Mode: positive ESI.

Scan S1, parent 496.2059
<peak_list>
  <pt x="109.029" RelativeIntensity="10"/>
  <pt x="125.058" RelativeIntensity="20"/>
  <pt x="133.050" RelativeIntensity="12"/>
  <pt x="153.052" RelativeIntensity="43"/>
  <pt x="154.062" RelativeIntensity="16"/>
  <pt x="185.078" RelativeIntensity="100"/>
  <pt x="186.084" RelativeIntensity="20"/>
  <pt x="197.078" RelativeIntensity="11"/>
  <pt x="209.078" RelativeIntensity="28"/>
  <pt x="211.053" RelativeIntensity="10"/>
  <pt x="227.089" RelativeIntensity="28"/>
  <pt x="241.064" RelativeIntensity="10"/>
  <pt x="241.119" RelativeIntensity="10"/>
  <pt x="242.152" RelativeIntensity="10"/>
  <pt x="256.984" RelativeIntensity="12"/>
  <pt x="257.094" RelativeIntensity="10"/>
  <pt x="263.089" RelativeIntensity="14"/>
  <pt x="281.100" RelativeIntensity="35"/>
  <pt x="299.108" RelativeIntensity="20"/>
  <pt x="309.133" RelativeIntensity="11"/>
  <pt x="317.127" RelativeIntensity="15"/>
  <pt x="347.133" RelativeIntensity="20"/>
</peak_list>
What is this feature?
[M+NH4]+ of C20H30O13; a weak lead is Kelampayoside A, COc1cc(OC2OC(COC3OCC(O)(CO)C3O)C(O)C(O)C2O)cc(OC)c1OC or something close to it. (p = 0.58). Eluted at 2.3 min.
Possible structures for C20H30O13 [M+NH4]+ (probability): COc1cc(OC2OC(COC3OCC(O)C(O)C3O)C(O)C(O)C2O)cc(OC)c1OC 17%; Kelampayoside A, COc1cc(OC2OC(COC3OCC(O)(CO)C3O)C(O)C(O)C2O)cc(OC)c1OC 9%; COc1cc(OC2OC(COC3OC(CO)C(O)C3O)C(O)C(O)C2O)cc(OC)c1OC 8%; none of these 66%
Peak assignments: 347.133: C15H23O9+; 299.108: C14H19O7+; 263.089: C14H15O5+; 257.094: C19H13O+; 242.152: C16H20NO+; 241.119: C16H17O2+; 227.089: C11H15O5+; 209.078: C11H13O4+; 197.078: C10H13O4+; 185.078: C9H13O4+; 153.052: C8H9O3+; 133.050: C5H9O4+; 125.058: C7H9O2+; 109.029: C6H5O2+

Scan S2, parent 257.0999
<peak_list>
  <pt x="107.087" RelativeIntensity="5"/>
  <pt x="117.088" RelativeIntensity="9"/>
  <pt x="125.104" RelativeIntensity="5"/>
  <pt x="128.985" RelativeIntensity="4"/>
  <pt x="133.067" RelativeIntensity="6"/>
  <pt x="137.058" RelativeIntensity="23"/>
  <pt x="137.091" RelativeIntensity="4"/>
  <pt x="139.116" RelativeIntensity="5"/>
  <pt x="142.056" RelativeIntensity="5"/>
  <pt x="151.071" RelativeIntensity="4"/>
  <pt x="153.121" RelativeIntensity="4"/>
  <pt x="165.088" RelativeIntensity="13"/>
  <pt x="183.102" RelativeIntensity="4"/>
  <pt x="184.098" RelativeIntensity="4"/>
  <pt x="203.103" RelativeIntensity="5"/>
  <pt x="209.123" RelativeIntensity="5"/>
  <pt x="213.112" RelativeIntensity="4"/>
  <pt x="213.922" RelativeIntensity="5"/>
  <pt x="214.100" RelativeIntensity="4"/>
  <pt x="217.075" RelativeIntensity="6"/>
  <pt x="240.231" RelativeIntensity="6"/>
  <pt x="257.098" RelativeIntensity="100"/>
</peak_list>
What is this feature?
Tentative composition C11H14N4NaO2+. A better scan would help confirm this. Eluted at 2.3 min.

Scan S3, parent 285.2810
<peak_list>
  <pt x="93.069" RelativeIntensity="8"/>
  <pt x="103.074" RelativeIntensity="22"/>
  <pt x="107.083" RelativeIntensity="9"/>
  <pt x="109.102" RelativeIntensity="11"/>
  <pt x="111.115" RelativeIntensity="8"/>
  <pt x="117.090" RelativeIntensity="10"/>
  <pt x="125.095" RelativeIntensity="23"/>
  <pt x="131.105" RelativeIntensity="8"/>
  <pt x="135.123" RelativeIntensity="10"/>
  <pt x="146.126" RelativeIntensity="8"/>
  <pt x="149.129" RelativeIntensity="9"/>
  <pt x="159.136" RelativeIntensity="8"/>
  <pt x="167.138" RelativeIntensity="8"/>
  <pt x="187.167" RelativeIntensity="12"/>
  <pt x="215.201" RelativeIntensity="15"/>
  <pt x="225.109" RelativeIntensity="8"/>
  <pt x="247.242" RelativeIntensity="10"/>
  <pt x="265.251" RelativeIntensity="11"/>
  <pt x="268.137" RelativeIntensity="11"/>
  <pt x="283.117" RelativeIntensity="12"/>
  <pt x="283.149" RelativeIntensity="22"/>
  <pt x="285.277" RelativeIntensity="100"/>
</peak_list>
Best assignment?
Tentative composition C18H37O2+. A better scan would help confirm this. Eluted at 2.3 min.

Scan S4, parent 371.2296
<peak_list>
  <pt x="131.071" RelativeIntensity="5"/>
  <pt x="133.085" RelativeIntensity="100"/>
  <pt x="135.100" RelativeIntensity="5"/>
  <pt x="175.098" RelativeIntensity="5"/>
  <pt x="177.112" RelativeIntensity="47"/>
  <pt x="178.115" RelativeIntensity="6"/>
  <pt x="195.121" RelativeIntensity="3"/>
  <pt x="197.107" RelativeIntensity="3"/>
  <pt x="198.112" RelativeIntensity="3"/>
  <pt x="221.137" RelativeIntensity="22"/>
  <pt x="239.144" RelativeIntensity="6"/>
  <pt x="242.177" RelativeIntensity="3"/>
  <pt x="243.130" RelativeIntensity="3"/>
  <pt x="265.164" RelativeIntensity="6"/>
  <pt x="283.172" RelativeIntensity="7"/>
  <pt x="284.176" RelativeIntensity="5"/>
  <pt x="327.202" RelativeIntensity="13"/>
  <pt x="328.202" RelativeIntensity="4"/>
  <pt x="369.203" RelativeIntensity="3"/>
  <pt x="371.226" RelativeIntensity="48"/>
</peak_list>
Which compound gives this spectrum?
[M+H]+ of C16H34O9, probably Octaethylene glycol, OCCOCCOCCOCCOCCOCCOCCOCCO. Likely class: Organooxygen compounds. (p = 0.81). Eluted at 2.4 min.
Possible structures for C16H34O9 [M+H]+ (probability): Octaethylene glycol, OCCOCCOCCOCCOCCOCCOCCOCCO 81%; none of these 19%
Peak assignments: 371.226: C16H35O9+ precursor; 327.202: C14H31O8+ (C2H4O lost); 283.172: C12H27O7+ (*OCCOCCOCCOCCOCCOCCO); 265.164: C12H25O6+ (*CCOCCOCCOCCOCCOCCO); 221.137: C10H21O5+ (*CCOCCOCCOCCOCCO); 177.112: C8H17O4+ (*CCOCCOCCOCCO); 135.100: C6H15O3+ (*CCOCCOCCO); 133.085: C6H13O3+ (*CCOCCOCCO); 131.071: C6H11O3+

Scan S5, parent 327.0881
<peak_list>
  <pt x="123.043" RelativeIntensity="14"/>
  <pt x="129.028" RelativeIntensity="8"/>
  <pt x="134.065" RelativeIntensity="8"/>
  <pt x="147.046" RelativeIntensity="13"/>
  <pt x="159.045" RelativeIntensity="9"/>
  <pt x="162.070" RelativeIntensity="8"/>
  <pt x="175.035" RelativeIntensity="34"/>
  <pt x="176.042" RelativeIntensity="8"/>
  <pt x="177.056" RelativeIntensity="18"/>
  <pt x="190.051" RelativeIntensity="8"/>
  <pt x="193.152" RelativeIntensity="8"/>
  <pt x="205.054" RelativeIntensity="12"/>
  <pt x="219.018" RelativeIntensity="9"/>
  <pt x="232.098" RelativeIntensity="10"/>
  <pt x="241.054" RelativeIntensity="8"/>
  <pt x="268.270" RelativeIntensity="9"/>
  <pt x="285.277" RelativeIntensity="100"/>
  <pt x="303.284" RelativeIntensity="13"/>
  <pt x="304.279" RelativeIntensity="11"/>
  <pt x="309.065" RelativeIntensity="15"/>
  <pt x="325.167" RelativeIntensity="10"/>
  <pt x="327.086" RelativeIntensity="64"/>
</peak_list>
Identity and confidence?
Tentative composition C18H15O6+. A better scan would help confirm this. Some main peaks are unassigned, so the spectrum may be mixed. Eluted at 2.6 min.

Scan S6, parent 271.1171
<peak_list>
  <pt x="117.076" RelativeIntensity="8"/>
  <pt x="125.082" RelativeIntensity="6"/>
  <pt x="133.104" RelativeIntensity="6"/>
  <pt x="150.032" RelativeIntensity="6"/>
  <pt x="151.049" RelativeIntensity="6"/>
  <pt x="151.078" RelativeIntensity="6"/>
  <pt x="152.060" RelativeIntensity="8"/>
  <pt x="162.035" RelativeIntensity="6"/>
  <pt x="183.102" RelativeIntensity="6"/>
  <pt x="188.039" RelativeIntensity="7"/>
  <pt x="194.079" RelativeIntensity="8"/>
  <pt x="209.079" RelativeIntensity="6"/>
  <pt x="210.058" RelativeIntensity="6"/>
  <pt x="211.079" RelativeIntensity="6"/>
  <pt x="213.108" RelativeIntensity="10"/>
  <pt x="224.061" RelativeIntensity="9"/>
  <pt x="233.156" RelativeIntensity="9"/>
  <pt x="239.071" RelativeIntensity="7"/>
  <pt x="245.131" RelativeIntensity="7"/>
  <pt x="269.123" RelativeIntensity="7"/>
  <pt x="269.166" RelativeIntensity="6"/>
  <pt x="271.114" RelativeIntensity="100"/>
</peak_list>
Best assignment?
Tentative composition C11H20NaO6+. This ion alone may not settle the call. Eluted at 2.6 min.

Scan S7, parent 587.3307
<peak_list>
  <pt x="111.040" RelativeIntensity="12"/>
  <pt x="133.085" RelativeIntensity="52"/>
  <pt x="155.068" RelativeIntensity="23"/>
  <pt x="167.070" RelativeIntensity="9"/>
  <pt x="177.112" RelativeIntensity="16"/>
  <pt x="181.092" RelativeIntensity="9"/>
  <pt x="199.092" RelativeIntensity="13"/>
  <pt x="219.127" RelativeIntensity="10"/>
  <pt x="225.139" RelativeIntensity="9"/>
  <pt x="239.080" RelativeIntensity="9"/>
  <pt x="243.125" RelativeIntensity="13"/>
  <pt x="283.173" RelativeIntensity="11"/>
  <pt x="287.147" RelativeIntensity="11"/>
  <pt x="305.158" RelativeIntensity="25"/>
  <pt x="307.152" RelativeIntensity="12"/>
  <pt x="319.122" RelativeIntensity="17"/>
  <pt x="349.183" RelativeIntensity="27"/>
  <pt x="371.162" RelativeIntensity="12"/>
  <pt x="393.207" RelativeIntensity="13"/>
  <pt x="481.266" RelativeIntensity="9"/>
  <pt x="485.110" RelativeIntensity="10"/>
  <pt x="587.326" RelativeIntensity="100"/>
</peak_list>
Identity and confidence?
Tentative composition C26H51O14+. A better scan would help confirm this. (p = 0.60). Eluted at 2.8 min.
Peak assignments: 587.326: C26H51O14+ precursor; 481.266: C22H41O11+; 393.207: C18H33O9+; 349.183: C16H29O8+; 319.122: C10H23O11+; 307.152: C17H23O5+; 305.158: C14H25O7+; 287.147: C14H23O6+; 283.173: C12H27O7+; 177.112: C8H17O4+; 167.070: C9H11O3+; 155.068: C8H11O3+; 133.085: C6H13O3+

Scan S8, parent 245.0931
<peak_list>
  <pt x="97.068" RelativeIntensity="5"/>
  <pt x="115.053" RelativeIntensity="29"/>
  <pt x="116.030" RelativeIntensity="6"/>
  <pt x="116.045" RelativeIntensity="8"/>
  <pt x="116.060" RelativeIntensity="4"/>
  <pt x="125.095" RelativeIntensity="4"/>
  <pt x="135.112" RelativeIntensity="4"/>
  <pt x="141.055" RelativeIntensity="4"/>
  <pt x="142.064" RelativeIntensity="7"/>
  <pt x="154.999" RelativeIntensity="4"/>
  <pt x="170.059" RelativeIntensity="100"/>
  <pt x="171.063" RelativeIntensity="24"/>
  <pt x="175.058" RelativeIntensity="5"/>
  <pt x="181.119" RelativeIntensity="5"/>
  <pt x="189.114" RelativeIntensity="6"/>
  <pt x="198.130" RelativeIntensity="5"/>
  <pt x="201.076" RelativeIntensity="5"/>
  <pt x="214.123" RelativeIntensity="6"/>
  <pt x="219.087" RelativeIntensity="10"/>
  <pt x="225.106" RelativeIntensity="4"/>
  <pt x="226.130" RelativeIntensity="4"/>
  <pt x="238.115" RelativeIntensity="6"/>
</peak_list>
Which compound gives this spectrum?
[M+H]+ of C13H12N2O3, probably Indolyl-3-acryloylglycine, O=C(O)CNC(=O)C=Cc1c[nH]c2ccccc12. (p = 0.71). Eluted at 3.0 min.
Possible structures for C13H12N2O3 [M+H]+ (probability): Indolyl-3-acryloylglycine, O=C(O)CNC(=O)C=Cc1c[nH]c2ccccc12 71%; none of these 29%
Peak assignments: 170.059: C11H8NO+ (*C(=O)C=Cc1c[nH]c2ccccc12); 142.064: C10H8N+ (*C=Cc1c[nH]c2ccccc12); 115.053: C9H7+

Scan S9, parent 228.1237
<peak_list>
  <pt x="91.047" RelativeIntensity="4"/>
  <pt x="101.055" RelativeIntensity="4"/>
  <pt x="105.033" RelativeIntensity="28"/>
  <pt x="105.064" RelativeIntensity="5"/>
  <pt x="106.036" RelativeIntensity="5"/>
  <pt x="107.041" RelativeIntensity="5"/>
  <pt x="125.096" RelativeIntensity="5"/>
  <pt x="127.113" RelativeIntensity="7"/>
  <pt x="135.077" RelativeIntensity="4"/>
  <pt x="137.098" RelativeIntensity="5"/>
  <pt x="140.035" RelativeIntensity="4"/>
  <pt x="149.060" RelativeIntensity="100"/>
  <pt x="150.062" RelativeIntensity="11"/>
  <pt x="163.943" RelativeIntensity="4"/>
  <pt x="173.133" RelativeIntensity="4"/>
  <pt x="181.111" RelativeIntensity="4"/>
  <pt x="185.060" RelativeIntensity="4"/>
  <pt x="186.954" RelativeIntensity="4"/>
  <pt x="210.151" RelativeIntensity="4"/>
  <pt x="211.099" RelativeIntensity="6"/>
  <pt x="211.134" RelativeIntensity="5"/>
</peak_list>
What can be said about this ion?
[M+NH4]+ of C11H14O4, probably 2-(2-Hydroxyethoxy)ethyl benzoate, O=C(OCCOCCO)c1ccccc1. Likely class: Benzene and substituted derivatives. (p = 0.80). Eluted at 3.3 min.
Possible structures for C11H14O4 [M+NH4]+ (probability): 2-(2-Hydroxyethoxy)ethyl benzoate, O=C(OCCOCCO)c1ccccc1 80%; none of these 20%
Peak assignments: 149.060: C9H9O2+ (*CCOC(=O)c1ccccc1); 125.096: C8H13O+; 105.033: C7H5O+ benzoyl

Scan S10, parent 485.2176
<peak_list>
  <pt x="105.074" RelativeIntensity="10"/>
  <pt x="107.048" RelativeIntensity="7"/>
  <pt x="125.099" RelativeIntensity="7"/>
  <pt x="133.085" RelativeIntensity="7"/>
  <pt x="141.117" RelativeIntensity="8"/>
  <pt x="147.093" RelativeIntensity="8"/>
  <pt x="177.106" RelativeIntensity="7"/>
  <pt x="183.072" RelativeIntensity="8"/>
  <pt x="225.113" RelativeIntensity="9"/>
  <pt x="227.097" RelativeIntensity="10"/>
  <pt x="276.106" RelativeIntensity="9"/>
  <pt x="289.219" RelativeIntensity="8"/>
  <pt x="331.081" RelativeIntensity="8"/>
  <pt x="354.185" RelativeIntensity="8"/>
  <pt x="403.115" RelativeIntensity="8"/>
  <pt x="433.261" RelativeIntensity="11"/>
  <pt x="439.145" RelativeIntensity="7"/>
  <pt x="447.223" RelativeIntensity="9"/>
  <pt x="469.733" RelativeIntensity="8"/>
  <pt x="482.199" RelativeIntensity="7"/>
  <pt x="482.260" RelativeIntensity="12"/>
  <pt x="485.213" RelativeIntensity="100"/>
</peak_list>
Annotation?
Tentative composition C25H34NaO8+. This ion alone may not settle the call. Eluted at 3.7 min.

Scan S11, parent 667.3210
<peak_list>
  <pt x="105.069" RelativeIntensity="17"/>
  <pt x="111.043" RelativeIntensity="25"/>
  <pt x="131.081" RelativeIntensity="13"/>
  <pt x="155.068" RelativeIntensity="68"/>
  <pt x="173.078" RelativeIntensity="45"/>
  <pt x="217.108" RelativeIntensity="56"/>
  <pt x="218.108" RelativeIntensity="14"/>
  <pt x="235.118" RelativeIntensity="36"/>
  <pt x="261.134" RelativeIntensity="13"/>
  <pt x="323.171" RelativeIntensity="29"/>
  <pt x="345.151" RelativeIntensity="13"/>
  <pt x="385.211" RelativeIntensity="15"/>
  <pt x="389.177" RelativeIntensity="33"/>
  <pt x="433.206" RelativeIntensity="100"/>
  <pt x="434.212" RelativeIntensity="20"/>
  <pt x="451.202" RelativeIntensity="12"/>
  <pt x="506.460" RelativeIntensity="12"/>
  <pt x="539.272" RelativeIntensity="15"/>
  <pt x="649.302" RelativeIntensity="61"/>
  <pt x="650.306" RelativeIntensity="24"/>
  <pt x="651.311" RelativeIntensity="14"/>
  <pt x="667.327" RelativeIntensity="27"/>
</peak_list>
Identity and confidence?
Tentative composition C38H43N4O7+. (p = 0.51). Eluted at 4.1 min.
Peak assignments: 649.302: C38H41N4O6+ (H2O lost); 451.202: C29H27N2O3+; 155.068: C8H11O3+; 131.081: C5H11N2O2+; 111.043: C6H7O2+; 105.069: C8H9+

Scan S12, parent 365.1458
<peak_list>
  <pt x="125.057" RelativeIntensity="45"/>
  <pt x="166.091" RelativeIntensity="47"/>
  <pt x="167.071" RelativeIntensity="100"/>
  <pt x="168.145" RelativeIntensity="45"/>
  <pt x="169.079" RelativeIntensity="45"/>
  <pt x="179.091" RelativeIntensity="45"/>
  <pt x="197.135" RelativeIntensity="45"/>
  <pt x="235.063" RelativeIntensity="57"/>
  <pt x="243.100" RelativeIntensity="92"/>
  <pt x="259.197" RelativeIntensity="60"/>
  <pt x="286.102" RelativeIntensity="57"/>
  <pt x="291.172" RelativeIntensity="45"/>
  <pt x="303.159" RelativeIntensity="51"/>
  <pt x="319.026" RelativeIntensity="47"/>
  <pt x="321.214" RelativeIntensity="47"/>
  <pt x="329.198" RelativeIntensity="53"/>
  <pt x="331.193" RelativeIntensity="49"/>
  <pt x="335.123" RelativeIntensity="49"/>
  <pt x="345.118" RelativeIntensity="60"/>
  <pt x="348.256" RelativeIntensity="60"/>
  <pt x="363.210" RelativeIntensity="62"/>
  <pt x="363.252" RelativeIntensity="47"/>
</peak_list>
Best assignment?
Tentative composition C19H22N2NaO4+. This ion alone may not settle the call. Eluted at 4.5 min.

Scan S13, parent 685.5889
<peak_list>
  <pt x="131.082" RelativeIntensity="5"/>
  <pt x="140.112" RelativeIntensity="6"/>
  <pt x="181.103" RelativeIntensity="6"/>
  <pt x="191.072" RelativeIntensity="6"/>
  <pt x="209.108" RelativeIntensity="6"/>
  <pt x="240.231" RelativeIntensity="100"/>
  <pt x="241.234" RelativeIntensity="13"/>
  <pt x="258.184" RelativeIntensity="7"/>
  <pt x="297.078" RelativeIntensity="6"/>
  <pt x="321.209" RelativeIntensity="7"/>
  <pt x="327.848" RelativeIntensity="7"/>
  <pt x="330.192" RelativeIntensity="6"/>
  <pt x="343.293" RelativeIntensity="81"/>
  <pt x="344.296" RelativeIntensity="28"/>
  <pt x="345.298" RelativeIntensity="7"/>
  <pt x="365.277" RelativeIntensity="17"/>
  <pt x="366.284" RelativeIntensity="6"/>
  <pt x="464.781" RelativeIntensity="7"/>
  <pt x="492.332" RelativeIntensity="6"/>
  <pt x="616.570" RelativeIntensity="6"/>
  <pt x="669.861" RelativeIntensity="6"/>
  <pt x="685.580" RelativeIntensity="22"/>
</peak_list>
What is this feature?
[2M+H]+ of C19H38N2O3; a weak lead is Lauramidopropyl betaine, CCCCCCCCCCCC(=O)NCCC[N+](C)(C)CC(=O)[O-] or something close to it. This ion alone may not settle the call. (p = 0.61). Eluted at 4.6 min.
Peak assignments: 685.580: C38H77N4O6+ precursor; 343.293: C19H39N2O3+; 258.184: C17H24NO+; 240.231: C15H30NO+; 209.108: C14H13N2+; 131.082: C5H11N2O2+

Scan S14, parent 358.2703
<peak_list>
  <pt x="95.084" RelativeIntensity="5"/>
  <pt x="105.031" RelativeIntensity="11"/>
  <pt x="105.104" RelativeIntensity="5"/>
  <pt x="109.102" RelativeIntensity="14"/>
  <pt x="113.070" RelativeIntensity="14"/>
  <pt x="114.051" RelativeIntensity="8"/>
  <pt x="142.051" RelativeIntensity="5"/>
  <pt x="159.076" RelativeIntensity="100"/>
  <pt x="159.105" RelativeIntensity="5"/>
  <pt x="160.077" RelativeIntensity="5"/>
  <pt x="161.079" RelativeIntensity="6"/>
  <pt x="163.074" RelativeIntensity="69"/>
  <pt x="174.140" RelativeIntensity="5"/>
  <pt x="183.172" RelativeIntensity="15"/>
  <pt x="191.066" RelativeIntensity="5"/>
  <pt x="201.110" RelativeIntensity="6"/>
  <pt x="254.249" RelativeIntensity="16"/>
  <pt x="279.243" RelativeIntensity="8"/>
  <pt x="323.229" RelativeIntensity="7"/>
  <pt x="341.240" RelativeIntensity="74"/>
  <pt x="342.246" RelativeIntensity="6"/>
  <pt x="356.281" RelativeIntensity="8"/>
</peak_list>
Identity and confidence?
C18H36N3O4+; most likely C18H35N3O4 as [M+H]+. No structure assigned. (p = 0.76). Eluted at 4.9 min.
Possible structures for C18H35N3O4 [M+H]+ (probability): Citrulline-C12:0, CCCCCCCCCCCC(=O)NC(CCCNC(N)=O)C(=O)O (in silico) 14%; none of these 86%
Peak assignments: 341.240: C18H33N2O4+ (NH3 lost); 323.229: C18H31N2O3+ (H2O + NH3 lost); 279.243: C17H31N2O+ (CH5NO3 lost); 254.249: C16H32NO+; 201.110: C10H17O4+; 163.074: C10H11O2+; 161.079: C7H13O4+; 159.076: C6H11N2O3+; 113.070: C5H9N2O+; 109.102: C8H13+; 95.084: C7H11+

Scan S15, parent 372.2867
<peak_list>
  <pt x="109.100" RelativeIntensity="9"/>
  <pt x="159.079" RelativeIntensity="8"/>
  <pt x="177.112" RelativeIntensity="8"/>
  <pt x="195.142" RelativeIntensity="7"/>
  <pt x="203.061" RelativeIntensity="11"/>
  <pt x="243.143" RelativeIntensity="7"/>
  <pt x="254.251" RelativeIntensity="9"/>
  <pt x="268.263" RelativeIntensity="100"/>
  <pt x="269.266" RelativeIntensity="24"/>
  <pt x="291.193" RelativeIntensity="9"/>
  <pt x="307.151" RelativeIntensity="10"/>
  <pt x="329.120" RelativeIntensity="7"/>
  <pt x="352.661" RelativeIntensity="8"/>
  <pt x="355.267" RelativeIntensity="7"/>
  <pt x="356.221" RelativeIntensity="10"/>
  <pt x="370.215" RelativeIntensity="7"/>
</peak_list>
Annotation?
C19H38N3O4+; most likely C19H37N3O4 as [M+H]+. No structure assigned. Likely class: Carboxylic acids and derivatives. A better scan would help confirm this. (p = 0.72). Eluted at 5.1 min.
Peak assignments: 268.263: C17H34NO+; 159.079: C11H11O+; 109.100: C8H13+

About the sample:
Organism: Homo sapiens
Acquired on: maXis
Preparation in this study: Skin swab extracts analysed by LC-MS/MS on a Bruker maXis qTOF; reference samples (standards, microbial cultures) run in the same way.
Material: skin swab
Data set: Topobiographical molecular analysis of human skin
